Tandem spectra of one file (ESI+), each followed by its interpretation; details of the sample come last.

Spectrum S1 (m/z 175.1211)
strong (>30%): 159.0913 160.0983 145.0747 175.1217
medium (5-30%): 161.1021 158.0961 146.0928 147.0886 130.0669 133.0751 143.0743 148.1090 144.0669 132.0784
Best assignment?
C11H15N2+; most likely C11H14N2 as [M+H]+. No structure assigned. RT = 11.7 min

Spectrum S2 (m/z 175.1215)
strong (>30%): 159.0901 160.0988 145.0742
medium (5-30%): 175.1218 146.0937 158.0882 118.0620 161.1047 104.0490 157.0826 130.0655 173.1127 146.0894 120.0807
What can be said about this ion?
C11H15N2+; most likely C11H14N2 as [M+H]+. No structure assigned. RT = 11.7 min

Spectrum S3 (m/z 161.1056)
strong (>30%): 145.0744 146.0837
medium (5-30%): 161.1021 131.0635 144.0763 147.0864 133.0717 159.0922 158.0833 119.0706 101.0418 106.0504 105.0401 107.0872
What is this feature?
The ion is C10H13N2+. This scan alone may not settle the call. Much of the strong signal is not assigned to this ion. RT = 11.8 min

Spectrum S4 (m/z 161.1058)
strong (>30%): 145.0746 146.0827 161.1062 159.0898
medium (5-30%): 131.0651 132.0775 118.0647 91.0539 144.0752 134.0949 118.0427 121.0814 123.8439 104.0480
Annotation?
Peaks explained: 118.0647 C8H8N+, 91.0539 C7H7+. C10H13N2+; most likely C10H12N2 as [M+H]+. No structure assigned. RT = 11.8 min

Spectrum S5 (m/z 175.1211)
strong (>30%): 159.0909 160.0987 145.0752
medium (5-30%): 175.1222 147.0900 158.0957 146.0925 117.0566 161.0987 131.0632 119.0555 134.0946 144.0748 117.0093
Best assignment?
Peaks explained: 159.0909 C10H11N2+, 158.0957 C11H12N+, 145.0752 C9H9N2+. C11H15N2+; most likely C11H14N2 as [M+H]+. No structure assigned. RT = 11.8 min

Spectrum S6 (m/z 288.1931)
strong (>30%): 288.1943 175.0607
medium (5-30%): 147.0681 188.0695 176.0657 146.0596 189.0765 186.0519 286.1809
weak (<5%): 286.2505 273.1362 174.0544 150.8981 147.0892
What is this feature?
Peaks explained: 174.0544 C10H8NO2+, 146.0596 C9H8NO+. Tentative composition C18H26NO2+. RT = 11.8 min

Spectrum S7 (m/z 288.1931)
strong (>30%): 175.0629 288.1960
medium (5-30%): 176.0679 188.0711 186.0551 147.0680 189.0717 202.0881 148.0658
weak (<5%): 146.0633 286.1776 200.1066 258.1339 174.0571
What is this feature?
Tentative composition C18H26NO2+. RT = 11.9 min

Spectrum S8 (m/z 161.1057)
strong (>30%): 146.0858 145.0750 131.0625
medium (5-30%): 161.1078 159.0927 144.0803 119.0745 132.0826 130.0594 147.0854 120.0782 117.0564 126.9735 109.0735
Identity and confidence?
The ion is C10H13N2+. This scan alone may not settle the call. Much of the strong signal is not assigned to this ion. RT = 11.9 min

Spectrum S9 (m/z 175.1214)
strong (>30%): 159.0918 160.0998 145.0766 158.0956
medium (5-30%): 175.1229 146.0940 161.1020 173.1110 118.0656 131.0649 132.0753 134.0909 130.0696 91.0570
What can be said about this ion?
Main product ions: 159.0918 C10H11N2+, 158.0956 C11H12N+, 145.0766 C9H9N2+. C11H15N2+; most likely C11H14N2 as [M+H]+. No structure assigned. RT = 11.9 min

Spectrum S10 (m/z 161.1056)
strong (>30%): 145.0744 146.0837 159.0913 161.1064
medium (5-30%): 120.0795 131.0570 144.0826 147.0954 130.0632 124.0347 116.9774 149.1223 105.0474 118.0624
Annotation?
Tentative composition C10H13N2+. This scan alone may not settle the call. Much of the strong signal is not assigned to this ion. RT = 12.0 min

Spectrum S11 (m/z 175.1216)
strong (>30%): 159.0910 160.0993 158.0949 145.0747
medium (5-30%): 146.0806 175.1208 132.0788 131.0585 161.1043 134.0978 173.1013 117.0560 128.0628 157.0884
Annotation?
C11H15N2+; most likely C11H14N2 as [M+H]+. No structure assigned. This scan alone may not settle the call. RT = 12.0 min

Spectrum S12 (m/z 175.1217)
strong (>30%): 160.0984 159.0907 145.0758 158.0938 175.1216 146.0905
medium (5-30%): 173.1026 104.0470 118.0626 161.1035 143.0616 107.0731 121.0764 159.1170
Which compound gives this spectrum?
Fragment formulas: 159.0907 C10H11N2+, 145.0758 C9H9N2+, 121.0764 C7H9N2+. C11H15N2+; most likely C11H14N2 as [M+H]+. No structure assigned. RT = 12.0 min

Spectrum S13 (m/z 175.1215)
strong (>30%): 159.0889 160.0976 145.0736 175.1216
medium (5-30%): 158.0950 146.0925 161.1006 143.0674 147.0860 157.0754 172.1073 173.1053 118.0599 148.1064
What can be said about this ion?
Tentative composition C11H15N2+. This scan alone may not settle the call. Much of the strong signal is not assigned to this ion. RT = 12.0 min

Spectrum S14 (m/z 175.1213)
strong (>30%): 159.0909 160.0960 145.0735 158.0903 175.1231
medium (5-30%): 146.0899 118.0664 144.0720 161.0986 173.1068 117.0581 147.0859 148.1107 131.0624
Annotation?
Tentative composition C11H15N2+. This scan alone may not settle the call. Much of the strong signal is not assigned to this ion. RT = 12.1 min

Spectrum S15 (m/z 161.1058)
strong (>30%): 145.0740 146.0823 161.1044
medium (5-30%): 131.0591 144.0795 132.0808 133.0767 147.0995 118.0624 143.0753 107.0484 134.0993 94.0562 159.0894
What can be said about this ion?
Tentative composition C10H13N2+. This scan alone may not settle the call. Much of the strong signal is not assigned to this ion. RT = 12.1 min

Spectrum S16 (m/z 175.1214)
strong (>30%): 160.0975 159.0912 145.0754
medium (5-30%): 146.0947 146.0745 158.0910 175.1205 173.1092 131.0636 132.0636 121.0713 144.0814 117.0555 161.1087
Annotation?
Tentative composition C11H15N2+. This scan alone may not settle the call. Much of the strong signal is not assigned to this ion. RT = 12.1 min

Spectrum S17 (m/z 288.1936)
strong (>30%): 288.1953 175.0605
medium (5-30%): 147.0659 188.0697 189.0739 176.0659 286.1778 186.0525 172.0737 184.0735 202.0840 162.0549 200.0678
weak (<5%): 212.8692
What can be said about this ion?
Tentative composition C18H26NO2+. Much of the strong signal is not assigned to this ion. RT = 12.1 min

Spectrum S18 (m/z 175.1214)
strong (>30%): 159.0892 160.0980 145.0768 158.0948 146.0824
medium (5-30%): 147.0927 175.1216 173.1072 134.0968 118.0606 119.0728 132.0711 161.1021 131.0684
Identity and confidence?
Tentative composition C11H15N2+. This scan alone may not settle the call. RT = 12.1 min

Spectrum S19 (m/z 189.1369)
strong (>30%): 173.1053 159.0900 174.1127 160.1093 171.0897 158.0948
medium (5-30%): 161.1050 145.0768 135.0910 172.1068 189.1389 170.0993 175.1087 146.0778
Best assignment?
Tentative composition C12H17N2+. The call may need more than this one scan. Much of the strong signal is not assigned to this ion. RT = 12.2 min

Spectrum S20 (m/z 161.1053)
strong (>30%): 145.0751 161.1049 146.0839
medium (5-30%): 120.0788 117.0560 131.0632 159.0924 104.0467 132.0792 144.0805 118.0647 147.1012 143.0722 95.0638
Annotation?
Tentative composition C10H13N2+. This scan alone may not settle the call. RT = 12.3 min

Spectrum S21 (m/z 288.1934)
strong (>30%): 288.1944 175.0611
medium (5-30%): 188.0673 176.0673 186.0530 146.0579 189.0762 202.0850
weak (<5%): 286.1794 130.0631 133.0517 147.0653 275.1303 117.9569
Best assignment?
Tentative composition C18H26NO2+. RT = 12.3 min

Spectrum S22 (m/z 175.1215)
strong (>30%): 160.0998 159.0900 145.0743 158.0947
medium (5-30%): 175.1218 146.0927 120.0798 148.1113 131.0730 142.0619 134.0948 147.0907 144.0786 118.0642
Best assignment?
Fragment formulas: 148.1113 C10H14N+, 147.0907 C9H11N2+, 118.0642 C8H8N+. Tentative composition C11H15N2+. Much of the strong signal is not assigned to this ion. RT = 12.3 min

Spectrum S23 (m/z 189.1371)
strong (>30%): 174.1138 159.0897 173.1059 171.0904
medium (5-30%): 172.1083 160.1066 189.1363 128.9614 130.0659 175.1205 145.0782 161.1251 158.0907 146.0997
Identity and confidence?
Tentative composition C12H17N2+. This scan alone may not settle the call. Much of the strong signal is not assigned to this ion. RT = 12.3 min

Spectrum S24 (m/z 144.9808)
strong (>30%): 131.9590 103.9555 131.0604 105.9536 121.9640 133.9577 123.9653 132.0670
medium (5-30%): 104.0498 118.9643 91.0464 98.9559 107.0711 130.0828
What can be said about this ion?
Tentative composition C5H2N2NaS+. The call may need more than this one scan. Much of the strong signal is not assigned to this ion. RT = 12.4 min

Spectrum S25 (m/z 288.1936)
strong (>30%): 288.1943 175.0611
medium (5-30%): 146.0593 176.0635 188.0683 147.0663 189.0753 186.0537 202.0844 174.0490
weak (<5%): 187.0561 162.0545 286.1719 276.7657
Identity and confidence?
Tentative composition C18H26NO2+. This scan alone may not settle the call. RT = 12.4 min

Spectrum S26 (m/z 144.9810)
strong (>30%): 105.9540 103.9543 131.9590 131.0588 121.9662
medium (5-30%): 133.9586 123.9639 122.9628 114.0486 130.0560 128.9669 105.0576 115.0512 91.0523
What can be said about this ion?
Tentative composition C5H2N2NaS+. The call may need more than this one scan. Much of the strong signal is not assigned to this ion. RT = 12.4 min

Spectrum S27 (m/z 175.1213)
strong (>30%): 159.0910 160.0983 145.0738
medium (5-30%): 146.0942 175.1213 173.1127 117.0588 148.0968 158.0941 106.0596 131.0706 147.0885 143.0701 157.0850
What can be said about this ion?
Tentative composition C11H15N2+. This scan alone may not settle the call. RT = 12.5 min

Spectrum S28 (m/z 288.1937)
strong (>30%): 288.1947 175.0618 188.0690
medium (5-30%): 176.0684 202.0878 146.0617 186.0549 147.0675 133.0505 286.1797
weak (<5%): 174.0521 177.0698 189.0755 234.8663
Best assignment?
Tentative composition C18H26NO2+. Class: Quinolines and derivatives. RT = 12.5 min

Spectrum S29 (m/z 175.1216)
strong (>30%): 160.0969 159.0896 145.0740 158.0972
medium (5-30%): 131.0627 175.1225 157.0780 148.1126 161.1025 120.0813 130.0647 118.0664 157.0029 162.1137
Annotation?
Assigned ions: 158.0972 C11H12N+, 148.1126 C10H14N+. C11H15N2+; most likely C11H14N2 as [M+H]+. No structure assigned. Much of the strong signal is not assigned to this ion. RT = 12.5 min

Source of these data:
Source given for the study: Bacteria
MS platform: maXis
Method: maXis LC-MS/MS
Medium: ISP2
Health: cystic fibrosis
Material: bacterial culture
Dataset: CF sputum bacterial isolates
Repository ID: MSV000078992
